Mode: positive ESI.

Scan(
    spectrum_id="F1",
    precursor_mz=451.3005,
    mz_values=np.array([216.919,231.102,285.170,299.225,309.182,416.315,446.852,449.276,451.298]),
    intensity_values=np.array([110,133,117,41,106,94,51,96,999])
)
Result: Tentative composition C24H44NaO6+. Another ion of the same compound would help confirm this. Retention 421 s.

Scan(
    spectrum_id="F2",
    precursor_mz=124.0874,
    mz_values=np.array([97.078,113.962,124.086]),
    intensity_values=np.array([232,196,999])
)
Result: Tentative composition C6H10N3+. This scan alone may not settle the call. Estimated probability 0.69. Retention 425 s.
Fragment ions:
- 97.078: C5H9N2+
- 124.086: precursor

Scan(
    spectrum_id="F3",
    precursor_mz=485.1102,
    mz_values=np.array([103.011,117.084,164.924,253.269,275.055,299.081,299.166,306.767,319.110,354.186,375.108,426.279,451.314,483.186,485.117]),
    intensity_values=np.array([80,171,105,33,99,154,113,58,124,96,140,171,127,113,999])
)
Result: Tentative composition C23H21F3N2NaO3S+. Another ion of the same compound would help confirm this. Retention 425 s.

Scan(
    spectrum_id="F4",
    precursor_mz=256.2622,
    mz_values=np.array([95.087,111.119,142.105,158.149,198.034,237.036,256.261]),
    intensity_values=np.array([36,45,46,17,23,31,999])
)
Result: Tentative composition C16H34NO+. This scan alone may not settle the call. Retention 426 s.

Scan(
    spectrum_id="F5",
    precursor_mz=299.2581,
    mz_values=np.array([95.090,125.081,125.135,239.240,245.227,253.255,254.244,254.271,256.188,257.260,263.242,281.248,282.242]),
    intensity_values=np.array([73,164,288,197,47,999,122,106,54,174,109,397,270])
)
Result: Ion C18H35O3+, likely [M+H]+ of C18H34O3; structure open. Much of the strong signal is not assigned to this ion. Retention 427 s.

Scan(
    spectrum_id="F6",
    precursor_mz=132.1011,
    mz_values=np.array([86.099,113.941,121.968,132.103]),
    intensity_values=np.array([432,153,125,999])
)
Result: Ion formula C6H14NO2+; adduct and structure open. Retention 432 s.

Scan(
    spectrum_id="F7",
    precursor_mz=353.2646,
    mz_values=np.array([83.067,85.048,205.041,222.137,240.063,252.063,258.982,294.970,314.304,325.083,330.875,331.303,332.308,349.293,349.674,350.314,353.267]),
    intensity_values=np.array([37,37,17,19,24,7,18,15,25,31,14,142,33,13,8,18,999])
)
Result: Ion formula C19H38NaO4+; adduct and structure open. Another ion of the same compound would help confirm this. Retention 432 s.

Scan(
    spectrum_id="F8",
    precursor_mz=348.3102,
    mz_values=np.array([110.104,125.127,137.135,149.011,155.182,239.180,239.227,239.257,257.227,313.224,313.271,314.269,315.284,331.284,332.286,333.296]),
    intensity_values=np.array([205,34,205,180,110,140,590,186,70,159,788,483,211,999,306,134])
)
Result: Tentative composition C19H42NO4+. Retention 433 s.

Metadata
Species: Staphylococcus epidermidis
Mass spectrometer: maXis
This injection: medium: Tryptic Soy Broth; material: bacterial culture supernatant extract; extract: methanol; setting: healthy human skin isolate
Study: Staphylococcus healthy skin isolates
Repository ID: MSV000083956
